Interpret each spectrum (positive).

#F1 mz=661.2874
337.1185 100 C19H17N2O4+
462.2079 92 C31H28NO3+ (C4H13N3O6 lost)
138.0914 65 C8H12NO+
369.1446 53 C20H21N2O5+
629.2592 45 C34H37N4O8+ (CH4O lost)
494.1961 45 C31H28NO5+ (C4H13N3O4 lost)
180.1023 44 C10H14NO2+
611.2534 33 C34H35N4O7+ (CH6O2 lost)
504.2192 31 C33H30NO4+ (C2H11N3O5 lost)
357.1437 29 C19H21N2O5+
ID: Ion C35H41N4O9+, likely [M+H]+ of C35H40N4O9; structure open. Class: Tetrapyrroles and derivatives. (p = 0.83). Elutes at 5.1 min.
Chance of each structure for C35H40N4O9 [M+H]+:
- COC(=O)C1C(=O)c2c([nH]c(Cc3[nH]c(C=O)c(C)c3CCO)c2C)C1c1[nH]c(CC2NC(=O)C(C=CO)=C2C)c(C)c1CCC(=O)O (in silico) (0.05)
- COC(=O)C1C(=O)c2c([nH]c(Cc3[nH]c(C=O)c(C)c3CCO)c2C)C1c1[nH]c(CC2NC(=O)C(C3CO3)=C2C)c(C)c1CCC(=O)O (in silico) (0.05)
- something else (0.90)

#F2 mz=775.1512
285.0396 100 C15H9O6+
419.0765 49 C23H15O8+
287.0552 21 C15H11O6+
163.0392 15 C9H7O3+
599.1193 12 C32H23O12+ (C6H8O6 lost)
437.0873 10 C23H17O9+
391.0815 3
257.0443 3
271.0609 2
ID: Ion formula probably C38H31O18+. (p = 0.83). Elutes at 5.1 min.

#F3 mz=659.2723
492.2135 100 C27H30N3O6+ (C8H9NO3 lost)
367.1292 34 C20H19N2O5+
369.1452 17 C20H21N2O5+
641.2608 15 C35H37N4O8+ (H2O lost)
534.2246 15 C29H32N3O7+ (C6H7NO2 lost)
520.2094 11 C28H30N3O7+ (C7H9NO2 lost)
337.1188 7 C19H17N2O4+
138.0915 7 C8H12NO+
285.1240 6 C16H17N2O3+
518.1939 6 C28H28N3O7+ (C7H11NO2 lost)
ID: Ion formula probably C35H39N4O9+. (p = 0.51). Elutes at 5.1 min.

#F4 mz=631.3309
631.3304 100 C29H52NaO13+ precursor
587.3412 40 C28H52NaO11+ (CO2 lost)
365.2676 22 C20H38NaO4+
383.2778 16 C20H40NaO5+
289.0529 15 C9H14NaO9+
545.3291 9 C26H50NaO10+ (C3H2O3 lost)
613.3209 8 C29H50NaO12+ (H2O lost)
245.0630 6 C8H14NaO7+
425.1138 5
569.3345 3
ID: Ion C29H52NaO13+, likely [M+Na]+ of C29H52O13; structure open. (p = 0.73). Elutes at 5.1 min.

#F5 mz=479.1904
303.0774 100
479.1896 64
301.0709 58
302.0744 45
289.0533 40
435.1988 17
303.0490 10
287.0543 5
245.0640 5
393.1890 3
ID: Ion C22H32NaO10+, likely [M+Na]+ of C22H32O10; structure open. Elutes at 5.1 min.

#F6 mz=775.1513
285.0395 100 C15H9O6+
419.0764 50 C23H15O8+
287.0551 25 C15H11O6+
163.0391 16 C9H7O3+
599.1188 14 C32H23O12+ (C6H8O6 lost)
437.0874 9 C23H17O9+
391.0793 4
257.0446 4
271.0609 2
ID: Ion formula probably C38H31O18+. (p = 0.83). Elutes at 5.2 min.

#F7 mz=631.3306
631.3309 100 C29H52NaO13+ precursor
587.3416 31 C28H52NaO11+ (CO2 lost)
383.2771 18 C20H40NaO5+
365.2680 18
289.0523 16
613.3184 6 C29H50NaO12+ (H2O lost)
545.3279 4
365.3077 3
506.9723 3
467.7201 3
ID: Ion C29H52NaO13+, likely [M+Na]+ of C29H52O13; structure open. (p = 0.73). Elutes at 5.2 min.

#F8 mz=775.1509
285.0396 100 C15H9O6+
419.0766 49 C23H15O8+
287.0552 19 C15H11O6+
163.0392 14 C9H7O3+
599.1193 12 C32H23O12+ (C6H8O6 lost)
437.0876 9 C23H17O9+
391.0806 4 C22H15O7+
257.0451 2
271.0610 2
ID: Ion formula probably C38H31O18+. (p = 0.83). Elutes at 5.2 min.

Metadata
Species: Monarda punctata
MS platform: Orbitrap Fusion
Setting: botanical garden, adult live plants
Material: leaf
Study: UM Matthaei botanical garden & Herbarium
